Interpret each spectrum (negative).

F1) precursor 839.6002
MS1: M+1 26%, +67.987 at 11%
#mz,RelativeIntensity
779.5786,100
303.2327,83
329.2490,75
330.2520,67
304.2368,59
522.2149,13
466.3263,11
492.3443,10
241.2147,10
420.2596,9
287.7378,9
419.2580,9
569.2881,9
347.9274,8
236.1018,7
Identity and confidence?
Composition C47H85NO9P-; not identified further. What was isolated is the M+1 isotope of that ion. tR 549 s. Collision energy 25.

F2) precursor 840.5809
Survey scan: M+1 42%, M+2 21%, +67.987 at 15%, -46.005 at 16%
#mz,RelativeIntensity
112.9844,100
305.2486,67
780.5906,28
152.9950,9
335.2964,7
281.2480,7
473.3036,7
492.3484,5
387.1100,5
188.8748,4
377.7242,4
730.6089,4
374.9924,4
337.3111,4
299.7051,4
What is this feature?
Tentative composition C44H83NNaO12-. Another ion of the same compound would help confirm this. tR 584 s. Collision energy 25.

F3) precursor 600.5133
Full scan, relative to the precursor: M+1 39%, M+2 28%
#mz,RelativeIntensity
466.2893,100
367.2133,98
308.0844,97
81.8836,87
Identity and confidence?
Tentative composition C36H71ClNO3-. Another ion of the same compound would help confirm this. Much of the strong signal is not assigned to this ion. tR 647 s. Collision energy 25.

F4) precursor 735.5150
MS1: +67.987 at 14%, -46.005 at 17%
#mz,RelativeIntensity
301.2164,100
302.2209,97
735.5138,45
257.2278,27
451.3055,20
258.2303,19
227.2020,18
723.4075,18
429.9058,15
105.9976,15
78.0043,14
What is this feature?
Tentative composition C42H73NO7P-. What was isolated is the M+1 isotope of that ion. tR 544 s. Collision energy 25.

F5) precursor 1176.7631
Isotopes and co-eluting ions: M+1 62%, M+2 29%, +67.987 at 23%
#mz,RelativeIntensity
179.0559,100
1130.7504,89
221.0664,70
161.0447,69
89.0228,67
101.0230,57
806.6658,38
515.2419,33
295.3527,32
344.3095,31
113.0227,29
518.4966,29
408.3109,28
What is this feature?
Ion C61H110NO20-, likely [M+HCOO]- of C60H109NO18; structure open. tR 617 s. Collision energy 25.

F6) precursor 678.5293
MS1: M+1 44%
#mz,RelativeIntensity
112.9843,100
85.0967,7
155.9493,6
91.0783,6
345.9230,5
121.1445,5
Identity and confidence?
Reads as inorganic or metal-containing ion. tR 647 s. Collision energy 25.

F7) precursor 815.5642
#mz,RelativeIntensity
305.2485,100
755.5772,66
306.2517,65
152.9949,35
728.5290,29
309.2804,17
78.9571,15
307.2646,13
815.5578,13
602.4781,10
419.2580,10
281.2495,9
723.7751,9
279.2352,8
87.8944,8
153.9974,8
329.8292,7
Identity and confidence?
Likely the lipid PS 38:2 (C44H82NO10P, [M-H]-). What was isolated is the M+1 isotope of that ion. The spectrum may be mixed. tR 579 s. Collision energy 25.

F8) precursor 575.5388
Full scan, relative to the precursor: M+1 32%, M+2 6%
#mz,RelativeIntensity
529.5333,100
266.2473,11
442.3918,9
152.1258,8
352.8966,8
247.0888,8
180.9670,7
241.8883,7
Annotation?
Reads as inorganic or metal-containing ion. tR 543 s. Collision energy 25.

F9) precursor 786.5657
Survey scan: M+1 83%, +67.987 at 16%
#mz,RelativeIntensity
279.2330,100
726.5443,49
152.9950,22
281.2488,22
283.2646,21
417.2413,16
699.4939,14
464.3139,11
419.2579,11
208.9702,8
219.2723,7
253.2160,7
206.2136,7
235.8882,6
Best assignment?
Tentative composition C43H81NO9P-. tR 553 s. Collision energy 25.
Annotated peaks: 726.5443: C41H77NO7P- (loss of C2H4O2); 464.3139: C23H47NO6P-; 419.2579: C28H35O3-; 417.2413: C21H38O6P-; 283.2646: C18H35O2-; 281.2488: C18H33O2-; 279.2330: C18H31O2-; 152.9950: C3H6O5P-

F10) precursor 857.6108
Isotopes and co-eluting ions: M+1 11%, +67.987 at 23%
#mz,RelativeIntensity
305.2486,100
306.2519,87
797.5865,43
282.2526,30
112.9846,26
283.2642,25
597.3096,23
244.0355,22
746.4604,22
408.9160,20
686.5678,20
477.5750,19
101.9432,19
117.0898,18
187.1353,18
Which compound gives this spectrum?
Composition C47H87NO10P-; not identified further. What was isolated is the M+1 isotope of that ion. tR 626 s. Collision energy 25.

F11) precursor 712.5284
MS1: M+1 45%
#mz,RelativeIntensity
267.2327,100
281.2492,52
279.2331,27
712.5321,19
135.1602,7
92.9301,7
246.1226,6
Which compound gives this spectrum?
Tentative composition C40H75NO7P-. tR 594 s. Collision energy 25.
Annotated peaks: 712.5321: C40H75NO7P- (precursor); 281.2492: C18H33O2-; 279.2331: C18H31O2-; 267.2327: C17H31O2-

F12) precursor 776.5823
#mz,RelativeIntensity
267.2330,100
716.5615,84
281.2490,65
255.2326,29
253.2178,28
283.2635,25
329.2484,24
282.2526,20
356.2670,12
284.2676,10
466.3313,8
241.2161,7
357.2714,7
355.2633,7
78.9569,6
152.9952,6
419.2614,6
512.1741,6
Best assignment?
A weak lead: PC O-33:1, C41H82NO7P, [M+HCOO]-. The spectrum may be mixed. tR 579 s. Collision energy 25.
Annotated peaks: 716.5615: C40H79NO7P- (loss of C2H4O2); 466.3313: C23H49NO6P-; 355.2633: C24H35O2-; 329.2484: C22H33O2-; 283.2635: C18H35O2-; 281.2490: C18H33O2-; 267.2330: C17H31O2-; 255.2326: C16H31O2-; 253.2178: C16H29O2-; 152.9952: C3H6O5P-

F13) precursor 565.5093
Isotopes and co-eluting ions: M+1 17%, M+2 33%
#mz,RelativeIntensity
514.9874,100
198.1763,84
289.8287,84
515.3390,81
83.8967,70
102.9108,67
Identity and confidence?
Reads as inorganic or metal-containing ion. tR 553 s. Collision energy 25.

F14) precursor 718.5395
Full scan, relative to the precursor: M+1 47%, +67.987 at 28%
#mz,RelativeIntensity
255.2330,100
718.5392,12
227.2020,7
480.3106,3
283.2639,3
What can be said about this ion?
Likely the lipid PE 34:0 (C39H78NO8P, [M-H]-). tR 563 s. Collision energy 25.
Annotated peaks: 718.5392: C39H77NO8P- (precursor); 255.2330: C16H31O2-; 227.2020: C14H27O2-

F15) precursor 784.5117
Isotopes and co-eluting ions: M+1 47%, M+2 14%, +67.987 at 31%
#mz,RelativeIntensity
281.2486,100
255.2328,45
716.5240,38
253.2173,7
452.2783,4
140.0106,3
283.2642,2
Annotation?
Likely the lipid PE 34:1 (C39H76NO8P, [M-H+HCOONa]-). Another ion of the same compound would help confirm this. tR 585 s. Collision energy 25.
Annotated peaks: 716.5240: C39H75NO8P- (loss of CHNaO2); 452.2783: C21H43NO7P-; 281.2486: C18H33O2-; 255.2328: C16H31O2-; 253.2173: C16H29O2-

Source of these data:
MS platform: Thermo Q Exactive Orbitrap
Run type: pooled QC
Method: negative ion mode
Sample metadata: sample source: Renal cancer cells (RCC4) Factor Value[Ion; material: Renal cancer cells (RCC4); chromatography: Reversed phase; ACQUITY UPLC CSH C18 (150 x 2.1mm,1.7um)
Study: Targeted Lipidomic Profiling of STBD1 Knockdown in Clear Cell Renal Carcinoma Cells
